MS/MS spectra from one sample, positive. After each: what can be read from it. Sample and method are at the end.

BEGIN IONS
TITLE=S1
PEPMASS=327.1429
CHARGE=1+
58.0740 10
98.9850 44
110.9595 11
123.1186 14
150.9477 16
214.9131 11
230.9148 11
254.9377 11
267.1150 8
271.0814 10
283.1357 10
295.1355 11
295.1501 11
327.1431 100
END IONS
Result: Ion formula C14H24NaO7+; adduct and structure open. This ion alone may not settle the call. RT = 811 s

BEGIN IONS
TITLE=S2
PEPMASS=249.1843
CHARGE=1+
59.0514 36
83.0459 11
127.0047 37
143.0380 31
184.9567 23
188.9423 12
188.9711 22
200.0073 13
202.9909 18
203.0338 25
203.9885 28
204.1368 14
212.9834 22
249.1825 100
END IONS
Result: Best ion formula, uncertain: C14H26NaO2+. This ion alone may not settle the call. Much of the strong signal is not assigned to this ion. RT = 838 s

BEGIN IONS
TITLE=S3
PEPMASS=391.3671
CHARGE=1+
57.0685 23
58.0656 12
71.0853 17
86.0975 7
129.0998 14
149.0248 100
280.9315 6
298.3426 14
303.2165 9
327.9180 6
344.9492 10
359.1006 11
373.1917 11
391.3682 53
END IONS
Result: Best ion formula, uncertain: C23H48N2NaO+. This ion alone may not settle the call. RT = 821 s

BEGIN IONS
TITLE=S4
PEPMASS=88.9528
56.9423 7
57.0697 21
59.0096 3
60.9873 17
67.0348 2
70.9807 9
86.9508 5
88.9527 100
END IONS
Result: Likely inorganic or metal-containing ion. RT = 807 s

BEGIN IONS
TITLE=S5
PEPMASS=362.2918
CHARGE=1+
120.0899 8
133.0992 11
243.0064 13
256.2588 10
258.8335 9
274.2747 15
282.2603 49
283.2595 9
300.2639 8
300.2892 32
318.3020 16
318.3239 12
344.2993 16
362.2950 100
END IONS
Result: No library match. No confident formula. Precursor loses CO2 to 318.3020. RT = 829 s

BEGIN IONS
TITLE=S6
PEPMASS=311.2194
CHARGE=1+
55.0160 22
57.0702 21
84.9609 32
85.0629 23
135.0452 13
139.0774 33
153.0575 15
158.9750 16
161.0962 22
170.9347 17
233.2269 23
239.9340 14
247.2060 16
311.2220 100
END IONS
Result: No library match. No confident formula. RT = 845 s

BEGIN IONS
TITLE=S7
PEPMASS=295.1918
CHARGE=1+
57.0315 33
57.0692 100 C4H9+
85.0279 79 C4H5O2+
101.0241 94 C4H5O3+
111.0432 33 C6H7O2+
133.1010 32 C10H13+
137.0641 30
139.1130 61 C9H15O+
175.1119 66 C12H15O+
193.1230 25 C12H17O2+
201.9507 23
221.1152 93
244.9235 30
295.1922 26 C17H27O4+ (precursor)
END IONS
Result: Ion C17H27O4+, likely [M+H]+ of C17H26O4; structure open. RT = 839 s

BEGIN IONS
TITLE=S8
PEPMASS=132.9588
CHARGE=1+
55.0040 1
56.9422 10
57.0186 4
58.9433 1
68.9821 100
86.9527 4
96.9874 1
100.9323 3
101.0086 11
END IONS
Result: Likely inorganic or metal-containing ion. RT = 828 s

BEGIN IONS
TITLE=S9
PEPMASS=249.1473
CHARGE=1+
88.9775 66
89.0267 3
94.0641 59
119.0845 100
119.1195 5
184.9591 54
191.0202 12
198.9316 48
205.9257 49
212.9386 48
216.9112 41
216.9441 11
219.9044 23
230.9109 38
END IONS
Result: Best ion formula, uncertain: C13H22NaO3+. A better scan would help confirm this. Much of the strong signal is not assigned to this ion. RT = 841 s

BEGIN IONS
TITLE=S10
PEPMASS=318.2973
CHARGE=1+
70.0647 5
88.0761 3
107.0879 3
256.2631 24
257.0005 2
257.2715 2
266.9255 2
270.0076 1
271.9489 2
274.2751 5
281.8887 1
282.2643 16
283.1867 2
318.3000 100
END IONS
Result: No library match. No confident formula. RT = 828 s

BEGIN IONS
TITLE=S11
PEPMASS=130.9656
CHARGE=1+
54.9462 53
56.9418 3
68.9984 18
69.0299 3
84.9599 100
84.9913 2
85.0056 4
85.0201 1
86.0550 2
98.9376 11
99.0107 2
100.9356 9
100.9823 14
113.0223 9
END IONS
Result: Likely inorganic or metal-containing ion. RT = 838 s

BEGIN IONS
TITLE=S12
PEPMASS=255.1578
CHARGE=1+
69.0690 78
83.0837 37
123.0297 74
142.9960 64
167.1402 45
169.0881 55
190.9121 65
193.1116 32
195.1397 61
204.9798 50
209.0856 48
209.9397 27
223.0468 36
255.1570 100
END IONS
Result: Best ion formula, uncertain: C12H24NaO4+. Much of the strong signal is not assigned to this ion. RT = 821 s

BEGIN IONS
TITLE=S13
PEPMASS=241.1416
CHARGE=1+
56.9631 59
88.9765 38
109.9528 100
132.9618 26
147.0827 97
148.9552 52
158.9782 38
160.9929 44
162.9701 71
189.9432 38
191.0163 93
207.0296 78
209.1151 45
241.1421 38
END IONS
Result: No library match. No confident formula. Precursor loses CH4O to 209.1151. RT = 819 s

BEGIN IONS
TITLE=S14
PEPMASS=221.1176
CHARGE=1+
57.0711 6 C4H9+
81.0689 3
90.9789 10
97.0131 4
105.0344 100 C7H5O+
112.9896 6
129.0086 3
144.9309 8
147.1141 4
159.0498 6
161.0956 21 C11H13O+ (loss of C2H4O2)
163.0757 39 C10H11O2+ (loss of C3H6O)
176.8829 3
195.0314 3
END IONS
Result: Ion C13H17O3+, likely [M+H]+ of C13H16O3; structure open. A better scan would help confirm this. RT = 836 s

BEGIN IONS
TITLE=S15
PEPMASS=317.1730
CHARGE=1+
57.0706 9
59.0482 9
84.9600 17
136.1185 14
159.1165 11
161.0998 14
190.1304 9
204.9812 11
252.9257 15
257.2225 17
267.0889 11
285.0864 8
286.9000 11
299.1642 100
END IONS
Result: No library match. No confident formula. RT = 832 s

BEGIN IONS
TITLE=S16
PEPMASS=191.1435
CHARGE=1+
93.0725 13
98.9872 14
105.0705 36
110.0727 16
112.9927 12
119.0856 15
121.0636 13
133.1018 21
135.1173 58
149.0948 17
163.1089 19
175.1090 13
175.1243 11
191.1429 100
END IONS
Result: Ion formula C13H19O+; adduct and structure open. RT = 839 s

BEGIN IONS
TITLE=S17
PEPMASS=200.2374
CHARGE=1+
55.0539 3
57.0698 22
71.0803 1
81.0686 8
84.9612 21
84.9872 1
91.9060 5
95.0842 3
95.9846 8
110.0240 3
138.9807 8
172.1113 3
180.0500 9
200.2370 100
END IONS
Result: Best ion formula, uncertain: C13H30N+. RT = 841 s

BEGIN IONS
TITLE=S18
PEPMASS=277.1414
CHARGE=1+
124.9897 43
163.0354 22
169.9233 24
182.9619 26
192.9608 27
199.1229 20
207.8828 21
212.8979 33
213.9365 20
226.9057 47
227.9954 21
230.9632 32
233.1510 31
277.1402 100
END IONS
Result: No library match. No confident formula. Precursor loses CO2 to 233.1510. RT = 813 s

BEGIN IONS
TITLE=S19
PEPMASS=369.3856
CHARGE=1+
57.0700 4 C4H9+
71.0843 7
81.0688 5 C6H9+
85.1008 9 C6H13+
86.0941 5
130.1598 14 C8H20N+
149.1346 3
197.0893 4
207.1302 3
214.2533 21 C14H32N+
244.9174 3
289.0036 3
318.9772 3
369.3852 100 C23H49N2O+ (precursor)
END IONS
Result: Ion C23H49N2O+, likely [M+H]+ of C23H48N2O; structure open. RT = 817 s.
Possible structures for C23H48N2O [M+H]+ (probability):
- Stearamidopropyl dimethylamine, CCCCCCCCCCCCCCCCCC(=O)NCCCN(C)C, p=0.07
- 1-octyl-3-tetradecylurea, CCCCCCCCCCCCCCNC(=O)NCCCCCCCC, p=0.06
- something else, p=0.87

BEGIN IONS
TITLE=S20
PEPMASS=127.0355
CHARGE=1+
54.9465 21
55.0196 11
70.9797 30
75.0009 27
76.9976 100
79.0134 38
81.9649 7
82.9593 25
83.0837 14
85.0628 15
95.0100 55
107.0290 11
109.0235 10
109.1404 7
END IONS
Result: Reads as magnesium adduct ion (MgC3H7N2O2+). RT = 830 s

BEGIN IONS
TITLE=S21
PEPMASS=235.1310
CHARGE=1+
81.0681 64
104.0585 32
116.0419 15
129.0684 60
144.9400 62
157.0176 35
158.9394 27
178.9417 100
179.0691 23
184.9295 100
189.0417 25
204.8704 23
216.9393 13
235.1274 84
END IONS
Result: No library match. No confident formula. Precursor loses C4H8 to 179.0691. RT = 811 s

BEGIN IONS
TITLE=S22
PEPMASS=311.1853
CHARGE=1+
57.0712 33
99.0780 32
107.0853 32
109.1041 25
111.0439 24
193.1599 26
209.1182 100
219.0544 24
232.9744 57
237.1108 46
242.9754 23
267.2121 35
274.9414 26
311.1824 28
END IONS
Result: Best ion formula, uncertain: C17H27O5+. This spectrum alone may not be enough to confirm it. Much of the strong signal is not assigned to this ion. RT = 834 s

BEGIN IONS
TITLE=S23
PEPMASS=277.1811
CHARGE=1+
57.0346 9 C3H5O+
57.0681 10
71.0864 12 C5H11+
84.9619 11
87.9809 17
159.0823 11
159.1188 11
177.0901 8 C11H13O2+
221.1225 9
235.1698 100 C15H23O2+ (loss of C2H2O)
241.1620 11
244.9232 11
245.0297 12
277.1809 43 C17H25O3+ (precursor)
END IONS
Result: Ion C17H25O3+, likely [M+H]+ of C17H24O3; structure open. RT = 835 s

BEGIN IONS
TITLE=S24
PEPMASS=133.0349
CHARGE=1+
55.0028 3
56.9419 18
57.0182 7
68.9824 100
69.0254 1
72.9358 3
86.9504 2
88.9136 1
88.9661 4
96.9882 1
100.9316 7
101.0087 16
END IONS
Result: Reads as magnesium adduct ion (MgC3H9O4+). RT = 814 s

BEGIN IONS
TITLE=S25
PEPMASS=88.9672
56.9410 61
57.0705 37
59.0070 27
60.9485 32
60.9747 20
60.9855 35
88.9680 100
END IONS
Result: Likely inorganic or metal-containing ion. RT = 838 s

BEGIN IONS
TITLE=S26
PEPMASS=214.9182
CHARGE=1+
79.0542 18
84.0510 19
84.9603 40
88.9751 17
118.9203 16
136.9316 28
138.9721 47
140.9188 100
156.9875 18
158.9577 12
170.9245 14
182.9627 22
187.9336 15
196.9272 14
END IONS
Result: Likely inorganic or metal-containing ion. A better scan would help confirm this. RT = 823 s

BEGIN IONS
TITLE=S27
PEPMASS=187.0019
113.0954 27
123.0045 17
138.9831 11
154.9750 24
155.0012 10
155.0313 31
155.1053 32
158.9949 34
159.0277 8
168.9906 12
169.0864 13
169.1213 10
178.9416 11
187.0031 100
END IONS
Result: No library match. No confident formula. Precursor loses H2O to 168.9906, CH4O to 154.9750. RT = 808 s

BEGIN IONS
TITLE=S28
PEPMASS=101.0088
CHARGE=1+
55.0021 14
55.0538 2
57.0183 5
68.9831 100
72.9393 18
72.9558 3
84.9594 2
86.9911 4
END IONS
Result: Likely inorganic or metal-containing ion. RT = 837 s

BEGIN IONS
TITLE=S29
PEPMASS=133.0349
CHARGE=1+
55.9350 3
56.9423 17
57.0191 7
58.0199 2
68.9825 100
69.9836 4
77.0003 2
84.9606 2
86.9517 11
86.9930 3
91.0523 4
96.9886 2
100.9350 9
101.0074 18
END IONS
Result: Reads as magnesium adduct ion (MgC3H9O4+). RT = 844 s

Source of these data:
Instrument: 6545 Q-TOF LC/MS
Run type: blank
Dataset: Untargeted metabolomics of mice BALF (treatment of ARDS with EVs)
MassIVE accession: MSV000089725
